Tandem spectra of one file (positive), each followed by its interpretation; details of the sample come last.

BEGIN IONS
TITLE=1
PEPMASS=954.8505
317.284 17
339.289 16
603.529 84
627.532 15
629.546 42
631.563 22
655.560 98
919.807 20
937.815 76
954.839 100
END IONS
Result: Ion formula C61H112NO6+; adduct and structure open. Retention time: 645 s.

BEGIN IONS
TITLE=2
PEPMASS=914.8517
577.514 59
591.536 67 C38H71O4+
603.533 87 C39H71O4+
605.544 89
613.516 26
615.536 100 C40H71O4+
629.549 25 C41H73O4+
631.561 38
641.553 32
897.786 38
END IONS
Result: Best ion formula, uncertain: C59H112NO5+. Retention time: 648 s.

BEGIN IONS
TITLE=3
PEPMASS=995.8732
59.063 3
603.534 2
657.577 2 C38H77N2O6+
681.578 2
695.593 2 C41H79N2O6+
696.602 5
910.790 39 C58H104NO6+ (loss of C5H11N)
978.855 6 C63H112NO6+ (loss of NH3)
992.684 2
995.877 100 precursor
END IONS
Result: Best ion formula, uncertain: C63H115N2O6+. This ion alone may not settle the call. Confidence 0.88. Retention time: 651 s.

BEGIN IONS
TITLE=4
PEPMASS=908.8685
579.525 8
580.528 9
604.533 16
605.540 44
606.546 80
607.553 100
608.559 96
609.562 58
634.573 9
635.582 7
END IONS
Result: Ion formula C57H114NO6+; adduct and structure open. Retention time: 653 s.

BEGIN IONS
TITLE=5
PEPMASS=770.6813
369.351 100 C27H45+
629.547 13
770.682 43 precursor
END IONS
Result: A weak lead: CE 26:6, C53H84O2, [M+NH4]+. Confidence 0.63. Retention time: 661 s.

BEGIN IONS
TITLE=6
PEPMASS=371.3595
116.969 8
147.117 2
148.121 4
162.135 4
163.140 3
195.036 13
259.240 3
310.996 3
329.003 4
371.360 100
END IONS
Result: Low-mass fragments fit 147.117 C11H15+. No formula scored well. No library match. Retention time: 662 s.

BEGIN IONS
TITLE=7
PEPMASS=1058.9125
195.036 12
196.039 1
649.517 3 C43H69O4+
685.601 2 C44H79NO4+•
713.645 15 C47H85O4+
735.627 1 C49H83O4+
759.626 4 C51H83O4+
1023.872 1 C69H115O5+ (loss of H2O + NH3)
1041.887 6 C69H117O6+ (loss of NH3)
1058.909 100 precursor
END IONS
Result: Likely formula C69H116O6 ([M+NH4]+, ion C69H120NO6+). Likely class: Glycerolipids. Confidence 0.88. Retention time: 662 s.

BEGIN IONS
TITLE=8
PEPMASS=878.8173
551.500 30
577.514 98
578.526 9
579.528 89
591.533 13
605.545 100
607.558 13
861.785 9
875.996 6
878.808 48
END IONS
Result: Ion formula C55H108NO6+; adduct and structure open. This scan alone may not settle the call. Retention time: 647 s.

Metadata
Source: Homo sapiens
Sample metadata: method: positive mode QTOF; material: cultured liver cells; strain: Huh-7
Data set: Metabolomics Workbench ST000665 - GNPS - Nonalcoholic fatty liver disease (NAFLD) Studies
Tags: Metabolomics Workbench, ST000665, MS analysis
